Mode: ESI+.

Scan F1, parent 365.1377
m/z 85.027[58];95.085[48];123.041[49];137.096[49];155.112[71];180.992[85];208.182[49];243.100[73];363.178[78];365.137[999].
Tentative composition C20H22NaO5+. This scan alone may not settle the call. Eluted at 3.9 min.

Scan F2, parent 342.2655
m/z 77.040[88];85.028[903] "C4H5O2+";95.087[100] "C7H11+";105.034[258] "C7H5O+";149.059[107];163.077[543];163.150[72] "C12H19+";181.160[82] "C12H21O+";240.233[118] "C15H30NO+";342.264[999] "C19H36NO4+ precursor".
Tentative composition C19H36NO4+. Likely class: Fatty Acyls. Eluted at 3.9 min.

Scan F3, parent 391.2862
m/z 105.071[191] "C8H9+";119.087[153] "C9H11+";147.120[106];159.120[176];171.119[116];319.245[133] "C24H31+";355.265[999] "C24H35O2+";356.266[235];357.275[141];373.277[125] "C24H37O3+".
Likely cholic acid, CC(CCC(=O)O)C1CCC2C3C(O)CC4CC(O)CCC4(C)C3CC(O)C12C or a close isomer (C24H40O5, [M+H-H2O]+). Likely class: Steroids and steroid derivatives. Eluted at 3.9 min.
Ranked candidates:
- cholic acid, CC(CCC(=O)O)C1CCC2C3C(O)CC4CC(O)CCC4(C)C3CC(O)C12C as [M+H-H2O]+: 0.34
- CC(CCC(=O)O)C1CCC2C3CCC4CC(O)CCC4(C)C34OC4CC12C as [M+H]+: 0.04
- 3beta-Hydroxy-11-oxo-5beta-cholan-24-oic Acid, CC(CCC(=O)O)C1CCC2C3CCC4CC(O)CCC4(C)C3C(=O)CC12C as [M+H]+: 0.04
- CC(CCC(=O)O)C1CCC2C3C(O)CC4CC(O)CCC4(C)C3C(O)CC12C as [M+H-H2O]+: 0.04
- 3alpha,12alpha,15alpha-Trihydroxy-5beta-cholan-24-oic Acid, CC(CCC(=O)O)C1CC(O)C2C3CCC4CC(O)CCC4(C)C3CC(O)C12C as [M+H-H2O]+: 0.04
- other: 0.50

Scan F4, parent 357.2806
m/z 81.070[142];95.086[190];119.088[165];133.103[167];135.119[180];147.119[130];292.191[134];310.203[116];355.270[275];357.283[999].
By mass alone: 95.086 C7H11+, 81.070 C6H9+. Eluted at 3.9 min.

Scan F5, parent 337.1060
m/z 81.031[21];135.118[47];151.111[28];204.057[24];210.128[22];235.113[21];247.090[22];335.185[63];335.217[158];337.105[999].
Tentative composition C18H18NaO5+. This ion alone may not settle the call. Eluted at 4.0 min.

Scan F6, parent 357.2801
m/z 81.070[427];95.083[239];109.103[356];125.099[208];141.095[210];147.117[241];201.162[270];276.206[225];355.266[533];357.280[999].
Tentative composition C24H37O2+. Eluted at 4.0 min.

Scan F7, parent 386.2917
m/z 81.070[53] "C6H9+";83.087[41] "C6H11+";85.028[37] "C4H5O2+";95.086[164] "C7H11+";105.071[51] "C8H9+";109.102[91] "C8H13+";144.103[34] "C7H14NO2+";183.176[123] "C12H23O+";327.216[52];386.292[999] "C21H40NO5+ precursor".
Likely formula C21H39NO5 ([M+H]+, ion C21H40NO5+). Eluted at 4.0 min.

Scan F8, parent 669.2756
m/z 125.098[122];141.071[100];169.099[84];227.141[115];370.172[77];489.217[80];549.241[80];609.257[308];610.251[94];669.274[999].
Precursor loses C2H4O2 to 609.257. By mass alone: 141.071 C11H9+. Eluted at 4.0 min.

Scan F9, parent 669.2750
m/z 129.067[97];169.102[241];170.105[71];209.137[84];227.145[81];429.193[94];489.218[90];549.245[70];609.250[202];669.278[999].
By mass alone: 169.102 C13H13+. Eluted at 4.0 min.

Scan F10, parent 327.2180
m/z 81.070[256] "C6H9+";93.070[269] "C7H9+";105.071[242] "C8H9+";119.087[367] "C9H11+";121.101[482] "C9H13+";135.118[285] "C10H15+";263.205[585];273.188[549] "C18H25O2+";291.198[999] "C18H27O3+";292.204[280].
Likely formula C18H30O5 ([M+H]+, ion C18H31O5+). Eluted at 4.0 min.

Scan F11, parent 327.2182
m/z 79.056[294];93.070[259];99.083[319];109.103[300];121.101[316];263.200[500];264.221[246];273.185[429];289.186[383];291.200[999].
Likely formula C18H30O5 ([M+H]+, ion C18H31O5+). Eluted at 4.0 min.

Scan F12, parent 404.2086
m/z 99.044[109] "C5H7O2+";105.070[999] "C8H9+";106.074[94];109.101[64] "C8H13+";121.065[481] "C8H9O+";122.068[65];129.058[155];147.066[154] "C6H11O4+";163.078[103];383.176[71].
Composition C22H30NO6+; not identified further. This scan alone may not settle the call. Eluted at 4.1 min.

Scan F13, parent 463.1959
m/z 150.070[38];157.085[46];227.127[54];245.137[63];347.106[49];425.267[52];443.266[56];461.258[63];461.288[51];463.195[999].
Tentative composition C22H32NaO9+. Eluted at 4.1 min.

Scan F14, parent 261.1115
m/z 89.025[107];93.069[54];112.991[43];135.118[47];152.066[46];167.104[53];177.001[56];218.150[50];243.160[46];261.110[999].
Tentative composition C13H18NaO4+. This scan alone may not settle the call. Eluted at 4.1 min.

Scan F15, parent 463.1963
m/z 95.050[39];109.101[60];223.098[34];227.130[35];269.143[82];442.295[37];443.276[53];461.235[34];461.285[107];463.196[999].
By mass alone: 109.101 C8H13+. Eluted at 4.1 min.

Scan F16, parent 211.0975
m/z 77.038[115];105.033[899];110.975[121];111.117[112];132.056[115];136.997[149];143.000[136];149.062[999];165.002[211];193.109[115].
Tentative composition C11H15O4+. Some main peaks are unassigned, so the spectrum may be mixed. Eluted at 4.1 min.

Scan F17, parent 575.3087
m/z 125.061[335] "C7H9O2+";125.098[312];189.111[561];213.113[407] "C11H17O4+";227.130[999] "C12H19O4+";245.142[383];337.108[497];387.202[616] "C19H31O8+";401.218[480] "C20H33O8+";539.286[485] "C28H43O10+".
Tentative composition C28H47O12+. Eluted at 4.1 min.

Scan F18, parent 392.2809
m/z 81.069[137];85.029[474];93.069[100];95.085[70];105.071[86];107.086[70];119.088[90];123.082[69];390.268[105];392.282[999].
Tentative composition C23H38NO4+. Eluted at 4.1 min.

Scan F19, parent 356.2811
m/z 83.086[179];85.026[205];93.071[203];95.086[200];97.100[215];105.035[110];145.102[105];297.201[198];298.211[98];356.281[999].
Likely formula C20H37NO4 ([M+H]+, ion C20H38NO4+). Eluted at 4.1 min.

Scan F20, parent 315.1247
m/z 81.071[42] "C6H9+";83.086[52] "C6H11+";99.044[36];105.035[234];149.061[999] "C9H9O2+";150.065[113];151.116[64];155.109[52];183.101[38];313.220[39].
Tentatively Diethylene glycol dibenzoate, O=C(OCCOCCOC(=O)c1ccccc1)c1ccccc1 or a related isomer (C18H18O5, [M+H]+). Eluted at 4.2 min.
Ranked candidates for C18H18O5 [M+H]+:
- Diethylene glycol dibenzoate, O=C(OCCOCCOC(=O)c1ccccc1)c1ccccc1: 0.43
- other: 0.57

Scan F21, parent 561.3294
m/z 97.101[572] "C7H13+";125.097[483] "C8H13O+";213.112[511] "C11H17O4+";227.130[999] "C12H19O4+";355.212[668] "C19H31O6+";387.241[544] "C20H35O7+";401.219[649] "C20H33O8+";525.309[512] "C28H45O9+";543.324[974];561.337[467].
Tentative composition C28H49O11+. Eluted at 4.2 min.

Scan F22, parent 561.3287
m/z 83.084[492];125.098[825];157.087[374] "C8H13O3+";171.103[398] "C9H15O3+";213.114[583] "C11H17O4+";227.130[950] "C12H19O4+";373.225[983] "C19H33O7+";401.218[492] "C20H33O8+";525.310[445] "C28H45O9+";543.316[999] "C28H47O10+".
Tentative composition C28H49O11+. Eluted at 4.2 min.

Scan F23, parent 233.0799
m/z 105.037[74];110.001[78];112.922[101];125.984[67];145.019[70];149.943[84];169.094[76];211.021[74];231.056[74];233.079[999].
Tentative composition C11H14NaO4+. This scan alone may not settle the call. Eluted at 4.2 min.

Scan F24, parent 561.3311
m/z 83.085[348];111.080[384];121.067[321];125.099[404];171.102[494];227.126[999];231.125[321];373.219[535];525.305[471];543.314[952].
Composition C28H49O11+; not identified further. This scan alone may not settle the call. Eluted at 4.2 min.

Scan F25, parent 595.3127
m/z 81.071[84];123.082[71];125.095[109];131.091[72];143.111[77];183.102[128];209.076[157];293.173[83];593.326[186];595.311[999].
By mass alone: 81.071 C6H9+. Eluted at 4.2 min.

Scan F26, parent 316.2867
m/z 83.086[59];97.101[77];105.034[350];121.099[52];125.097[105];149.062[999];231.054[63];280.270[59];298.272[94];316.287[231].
Tentative composition C18H38NO3+. Some main peaks are unassigned, so the spectrum may be mixed. Eluted at 4.3 min.

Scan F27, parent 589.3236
m/z 97.102[341] "C7H13+";125.096[447] "C8H13O+";171.102[313] "C9H15O3+";213.113[454] "C11H17O4+";227.129[999] "C12H19O4+";383.209[515] "C20H31O7+";397.224[619] "C21H33O7+";401.218[584] "C20H33O8+";415.235[635] "C21H35O8+";553.302[403] "C29H45O10+".
Tentative composition C29H49O12+. Eluted at 4.3 min.

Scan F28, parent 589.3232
m/z 97.102[225] "C7H13+";125.097[323] "C8H13O+";213.113[313] "C11H17O4+";227.130[999] "C12H19O4+";383.209[597] "C20H31O7+";397.225[376] "C21H33O7+";401.219[858] "C20H33O8+";415.234[402] "C21H35O8+";553.304[472] "C29H45O10+";571.314[482] "C29H47O11+".
Tentative composition C29H49O12+. Eluted at 4.3 min.

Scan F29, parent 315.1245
m/z 83.087[56] "C6H11+";105.034[312] "C7H5O+";121.067[45];121.102[55] "C9H13+";149.061[999] "C9H9O2+";150.065[108];213.047[74];231.058[57];238.096[51];263.085[119].
Tentatively Diethylene glycol dibenzoate, O=C(OCCOCCOC(=O)c1ccccc1)c1ccccc1 or a related isomer (C18H18O5, [M+H]+). Eluted at 4.3 min.
Ranked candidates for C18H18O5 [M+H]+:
- Diethylene glycol dibenzoate, O=C(OCCOCCOC(=O)c1ccccc1)c1ccccc1: 0.43
- other: 0.57

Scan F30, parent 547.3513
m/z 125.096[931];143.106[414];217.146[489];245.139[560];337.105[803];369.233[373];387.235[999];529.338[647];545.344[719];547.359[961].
Precursor loses H2O to 529.338. Candidate ion formulas, none certain: C29H47N4O6+ 0.21. Eluted at 4.3 min.

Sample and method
Organism or sample type: Homo sapiens
Instrument: maXis
Clinical group: rotavirus vaccine non-responder
Treatment: antibiotic use: <1 week
Extract: 90% ethanol
Cesarean delivery: No
Material: stool
Data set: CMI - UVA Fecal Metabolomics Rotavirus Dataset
